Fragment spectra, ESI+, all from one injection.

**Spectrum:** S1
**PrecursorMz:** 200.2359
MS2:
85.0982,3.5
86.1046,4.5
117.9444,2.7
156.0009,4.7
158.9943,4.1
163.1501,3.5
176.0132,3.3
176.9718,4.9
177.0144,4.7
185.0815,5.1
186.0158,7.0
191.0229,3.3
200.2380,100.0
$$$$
Best ion formula, uncertain: C13H30N+. This scan alone may not settle the call. RT = 3.1 min

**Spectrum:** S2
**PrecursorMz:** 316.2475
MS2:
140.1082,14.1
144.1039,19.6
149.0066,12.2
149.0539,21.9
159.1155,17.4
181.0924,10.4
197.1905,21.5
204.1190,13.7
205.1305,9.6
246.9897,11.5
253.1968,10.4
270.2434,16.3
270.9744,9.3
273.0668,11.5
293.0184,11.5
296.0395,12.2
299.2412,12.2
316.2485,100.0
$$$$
Ion formula C17H34NO4+; adduct and structure open. This scan alone may not settle the call. RT = 2.8 min

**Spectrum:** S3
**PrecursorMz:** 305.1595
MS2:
87.0453,12.5 = C4H7O2+
97.9830,11.4
110.9916,11.8 = CH3O6+ loss of C13H22O
113.0612,29.9
129.0193,100.0 = C5H5O4+ loss of C9H20O3
130.0262,12.2
133.0867,10.7 = C6H13O3+ loss of C8H12O4
139.0051,34.0
157.0142,53.5 = C6H5O5+ loss of C8H20O2
158.0615,10.7
175.0213,39.1
185.0821,61.6 = C9H13O4+ loss of C5H12O3
203.0810,11.1
210.8513,14.8
213.0741,17.3
231.0917,19.6
233.0446,11.1
259.1447,14.0
$$$$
Best ion formula, uncertain: C14H25O7+. RT = 2.9 min.
Chance of each structure for C14H24O7 [M+H]+: 5-butoxy-3-butoxycarbonyl-3-hydroxy-5-oxopentanoic acid, CCCCOC(=O)CC(O)(CC(=O)O)C(=O)OCCCC 0.19 | not listed 0.81

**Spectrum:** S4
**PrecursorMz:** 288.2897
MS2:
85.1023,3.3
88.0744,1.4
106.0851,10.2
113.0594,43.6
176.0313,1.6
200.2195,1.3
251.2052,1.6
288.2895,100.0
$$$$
Ion formula C17H38NO2+; adduct and structure open. RT = 3.0 min

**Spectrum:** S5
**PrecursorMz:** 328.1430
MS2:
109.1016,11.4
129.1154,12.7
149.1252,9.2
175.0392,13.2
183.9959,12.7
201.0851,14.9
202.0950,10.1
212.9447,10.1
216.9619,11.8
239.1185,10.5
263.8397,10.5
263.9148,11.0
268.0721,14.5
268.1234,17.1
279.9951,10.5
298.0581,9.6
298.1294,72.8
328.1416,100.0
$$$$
Neutral losses: C2H4O2 to 268.1234. Low-mass fragments fit 109.1016 C8H13+. RT = 2.8 min

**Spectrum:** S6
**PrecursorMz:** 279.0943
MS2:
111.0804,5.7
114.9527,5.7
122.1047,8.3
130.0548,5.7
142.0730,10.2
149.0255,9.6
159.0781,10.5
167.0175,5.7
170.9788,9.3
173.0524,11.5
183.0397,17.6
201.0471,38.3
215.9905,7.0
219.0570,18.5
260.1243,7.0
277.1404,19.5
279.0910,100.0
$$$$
[M+H]+ of C18H15OP; best candidate, uncertain: Triphenylphosphine oxide, O=P(c1ccccc1)(c1ccccc1)c1ccccc1. RT = 2.9 min

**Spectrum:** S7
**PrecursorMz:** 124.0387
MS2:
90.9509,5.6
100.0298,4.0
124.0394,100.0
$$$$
Best ion formula, uncertain: C6H6NO2+. This scan alone may not settle the call. RT = 3.1 min

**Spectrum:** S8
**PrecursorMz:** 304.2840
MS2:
85.1004,6.5 = C6H13+
105.0553,1.5 = C4H9O3+ loss of C13H29N
113.0615,4.9
118.0855,4.0 = C5H12NO2+ loss of C12H26O
120.0682,1.5
122.0805,13.7 = C4H12NO3+ loss of C13H26
194.9414,1.6
198.0106,1.5
210.0112,1.4
237.0854,1.4
249.1433,1.4
250.9504,1.4
256.2342,1.8
256.2640,2.4 = C16H34NO+ loss of CH4O2
257.2756,1.7
264.7917,1.6
302.2654,5.0
304.2846,100.0 = C17H38NO3+ (precursor)
$$$$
Best ion formula, uncertain: C17H38NO3+. RT = 3.0 min

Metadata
Organism or sample type: Mus musculus
Acquired on: Bruker impact HD (Q-TOF)
Preparation in this study: Tissue and biofluid extracts analysed by LC-MS/MS on a Bruker impact HD Q-TOF.
Time: embryonic day 17.5
Treatment: poly(I:C) (maternal immune stimulation)
Title: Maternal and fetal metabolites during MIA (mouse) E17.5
Keywords: Microbiome, pregnancy, fetomaternal
Accession: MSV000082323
